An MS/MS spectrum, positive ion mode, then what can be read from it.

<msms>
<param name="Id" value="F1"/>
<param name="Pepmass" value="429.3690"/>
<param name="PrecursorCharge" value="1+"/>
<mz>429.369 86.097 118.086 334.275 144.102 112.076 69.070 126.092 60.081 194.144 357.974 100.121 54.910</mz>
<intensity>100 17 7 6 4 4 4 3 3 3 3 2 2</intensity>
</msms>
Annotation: Ion formula probably C24H49N2O4+. Elutes at 4.2 min.
Peaks:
- 429.369 precursor
- 334.275 C21H36NO2+
- 144.102 C7H14NO2+
- 126.092 C7H12NO+
- 118.086 C5H12NO2+
- 112.076 C6H10NO+
- 86.097 C5H12N+
- 69.070 C5H9+
- 60.081 C3H10N+

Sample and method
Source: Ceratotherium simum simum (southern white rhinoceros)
Instrument: Q Exactive
Preparation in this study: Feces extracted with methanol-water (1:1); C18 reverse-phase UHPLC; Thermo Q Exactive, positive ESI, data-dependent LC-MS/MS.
Sample: health: healthy; sex: female; extract: methanol-water (1:1); method: C18 reverse phase, positive ESI, Q Exactive; latitude and longitude as deposited: 32.88 N, 117.23 W; setting: zoo; material: feces
Dataset: SD Zoo - Rhino fecal samples 2019
Tags: Rhino, fecal
Accession: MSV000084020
